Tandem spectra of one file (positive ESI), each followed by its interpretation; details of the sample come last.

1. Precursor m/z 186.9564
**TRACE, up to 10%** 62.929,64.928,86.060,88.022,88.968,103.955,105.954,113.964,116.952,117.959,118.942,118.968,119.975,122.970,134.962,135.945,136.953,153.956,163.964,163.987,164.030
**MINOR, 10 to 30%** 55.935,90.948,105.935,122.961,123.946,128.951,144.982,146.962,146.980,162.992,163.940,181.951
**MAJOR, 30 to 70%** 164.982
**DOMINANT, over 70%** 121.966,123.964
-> Reads as inorganic or metal-containing ion. Confidence 0.80. It comes off at 4.8 min.

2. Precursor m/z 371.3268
**TRACE, up to 10%** 54.018,57.071,64.085,71.086,73.048,83.087,89.061,90.042,91.058,95.087,111.045,129.056,147.067,270.272,285.014,314.141,352.989
**MINOR, 10 to 30%** 59.061 [C2H7N2+],60.082 [C3H10N+],268.097,269.266,286.111
**DOMINANT, over 70%** 268.263 [C17H34NO+ loss of C4H9NO2]
-> The ion is C21H43N2O3+. A better scan would help confirm this. Confidence 0.93. It comes off at 4.8 min.

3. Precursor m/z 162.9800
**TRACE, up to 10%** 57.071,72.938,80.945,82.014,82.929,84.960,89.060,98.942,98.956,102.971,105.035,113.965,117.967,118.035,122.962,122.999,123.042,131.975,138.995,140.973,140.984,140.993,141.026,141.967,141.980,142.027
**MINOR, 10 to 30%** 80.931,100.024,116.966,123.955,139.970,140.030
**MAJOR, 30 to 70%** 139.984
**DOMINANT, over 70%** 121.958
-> Reads as inorganic or metal-containing ion. Confidence 0.80. It comes off at 4.8 min.

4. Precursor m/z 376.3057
**TRACE, up to 10%** 55.055,57.070 [C4H9+],59.050,69.070,71.086,81.071,83.086 [C6H11+],93.070 [C7H9+],96.090,97.065 [C6H9O+],108.089,119.087,122.106,123.118,125.096,133.086,136.122,149.132,152.102,153.127 [C10H17O+],168.992,192.186,209.190,308.090,336.064,336.081
**MINOR, 10 to 30%** 89.060,95.085 [C7H11+],107.085 [C8H11+],109.101 [C8H13+],121.101 [C9H13+],191.179 [C14H23+ loss of C6H19NO5],337.123
**MAJOR, 30 to 70%** 135.117 [C10H15+],151.096 [C6H15O4+]
**DOMINANT, over 70%** 336.120
-> Ion C20H42NO5+, likely [M+NH4]+ of C20H38O5; structure open. Confidence 0.74. It comes off at 4.8 min.

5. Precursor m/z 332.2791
**TRACE, up to 10%** 55.055,57.070 [C4H9+],59.050 [C3H7O+],67.055,69.070 [C5H9+],71.086,79.055,81.071 [C6H9+],96.090,97.102,107.071 [C4H11O3+],108.090,111.081,119.087 [C9H11+],122.105,123.118,124.153,125.098,135.045,154.133,192.185,209.193,285.853,308.900
**MINOR, 10 to 30%** 83.085 [C6H11+],93.070 [C7H9+],97.065 [C6H9O+],107.086 [C8H11+],109.101 [C8H13+],121.101 [C9H13+],136.120,149.133 [C11H17+ loss of C7H21NO4],153.127 [C10H17O+ loss of C8H21NO3]
**MAJOR, 30 to 70%** 95.085 [C7H11+],191.180
**DOMINANT, over 70%** 135.117 [C10H15+ loss of C8H23NO4]
-> Ion C18H38NO4+, likely [M+NH4]+ of C18H34O4; structure open. Confidence 0.89. It comes off at 4.7 min.
Chance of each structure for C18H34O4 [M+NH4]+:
  CC(C)CC(C)(C#CC(C)(CC(C)C)OCCO)OCCO 0.29
  other 0.71

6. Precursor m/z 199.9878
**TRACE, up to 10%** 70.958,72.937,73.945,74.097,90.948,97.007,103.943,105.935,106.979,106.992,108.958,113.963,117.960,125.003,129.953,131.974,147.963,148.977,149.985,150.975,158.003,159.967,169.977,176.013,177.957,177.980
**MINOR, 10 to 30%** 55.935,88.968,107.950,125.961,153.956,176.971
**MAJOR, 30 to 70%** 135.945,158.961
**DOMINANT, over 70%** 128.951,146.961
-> Reads as inorganic or metal-containing ion. Confidence 0.80. It comes off at 4.7 min.

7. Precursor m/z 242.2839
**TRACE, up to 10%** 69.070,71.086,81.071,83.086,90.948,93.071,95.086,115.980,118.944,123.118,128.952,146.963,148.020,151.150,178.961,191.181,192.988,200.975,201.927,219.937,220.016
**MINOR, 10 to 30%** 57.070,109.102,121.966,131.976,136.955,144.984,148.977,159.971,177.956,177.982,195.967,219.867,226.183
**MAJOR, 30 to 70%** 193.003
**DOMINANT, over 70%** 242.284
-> Tentative composition C16H36N+. Some main peaks are unassigned, so the spectrum may be mixed. It comes off at 4.8 min.

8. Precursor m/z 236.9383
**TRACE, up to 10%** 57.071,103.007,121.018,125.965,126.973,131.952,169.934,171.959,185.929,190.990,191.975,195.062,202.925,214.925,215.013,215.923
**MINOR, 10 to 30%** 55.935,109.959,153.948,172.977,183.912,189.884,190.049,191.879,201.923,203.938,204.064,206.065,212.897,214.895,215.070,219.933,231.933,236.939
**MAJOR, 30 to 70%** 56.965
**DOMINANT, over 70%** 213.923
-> Reads as inorganic or metal-containing ion. Confidence 0.80. It comes off at 4.7 min.

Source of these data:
Acquired on: Q Exactive
Preparation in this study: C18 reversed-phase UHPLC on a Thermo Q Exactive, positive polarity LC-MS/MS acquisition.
Method: C18 RP-UHPLC, positive mode, Q Exactive
Run type: standard
Dataset: ONR HumanStudy
Repository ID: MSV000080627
